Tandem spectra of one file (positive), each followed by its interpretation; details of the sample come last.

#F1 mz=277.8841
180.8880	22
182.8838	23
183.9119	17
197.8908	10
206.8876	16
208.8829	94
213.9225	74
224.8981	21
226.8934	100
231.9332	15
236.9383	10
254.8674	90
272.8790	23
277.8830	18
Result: Likely inorganic or metal-containing ion. Observed at 0.3 min.

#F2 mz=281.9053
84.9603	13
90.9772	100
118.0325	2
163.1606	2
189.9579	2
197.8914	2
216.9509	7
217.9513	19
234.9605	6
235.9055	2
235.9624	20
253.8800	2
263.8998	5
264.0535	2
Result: Likely inorganic or metal-containing ion. Observed at 0.7 min.

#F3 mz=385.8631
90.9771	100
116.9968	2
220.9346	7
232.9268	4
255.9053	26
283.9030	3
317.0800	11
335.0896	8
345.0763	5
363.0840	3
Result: Likely inorganic or metal-containing ion. Observed at 0.7 min.

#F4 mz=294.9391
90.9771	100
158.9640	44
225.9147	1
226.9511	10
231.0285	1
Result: Likely inorganic or metal-containing ion. Observed at 0.8 min.

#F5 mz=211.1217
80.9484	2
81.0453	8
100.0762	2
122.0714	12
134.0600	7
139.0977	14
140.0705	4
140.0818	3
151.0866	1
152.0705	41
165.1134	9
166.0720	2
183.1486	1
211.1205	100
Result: By mass alone: 152.0705 C8H10NO2+, 140.0705 C7H10NO2+, 81.0453 C4H5N2+. Observed at 0.8 min.

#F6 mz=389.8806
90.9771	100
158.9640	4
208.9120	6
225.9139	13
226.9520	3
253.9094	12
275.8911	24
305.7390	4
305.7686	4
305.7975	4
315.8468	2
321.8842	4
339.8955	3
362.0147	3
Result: Likely inorganic or metal-containing ion. Observed at 0.8 min.

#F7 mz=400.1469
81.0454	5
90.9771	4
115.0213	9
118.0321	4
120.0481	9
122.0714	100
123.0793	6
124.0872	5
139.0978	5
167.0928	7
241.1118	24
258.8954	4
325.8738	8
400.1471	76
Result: By mass alone: 167.0928 C7H11N4O+, 124.0872 C6H10N3+, 122.0714 C6H8N3+. Observed at 0.8 min.

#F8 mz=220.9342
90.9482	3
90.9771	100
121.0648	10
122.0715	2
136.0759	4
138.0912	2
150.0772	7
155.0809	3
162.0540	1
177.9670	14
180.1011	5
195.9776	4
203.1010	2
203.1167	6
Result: Not annotated. Observed at 0.8 min.

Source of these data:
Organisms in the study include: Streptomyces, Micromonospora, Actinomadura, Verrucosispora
MS platform: Q Exactive
Preparation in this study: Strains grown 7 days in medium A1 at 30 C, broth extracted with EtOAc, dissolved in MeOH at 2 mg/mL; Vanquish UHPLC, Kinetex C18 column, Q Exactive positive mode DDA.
Sample: strain: PTE-077; method: Q Exactive, C18, positive mode; medium: medium A1; material: bacterial culture crude extract; time: 7 days; extract: ethyl acetate
Data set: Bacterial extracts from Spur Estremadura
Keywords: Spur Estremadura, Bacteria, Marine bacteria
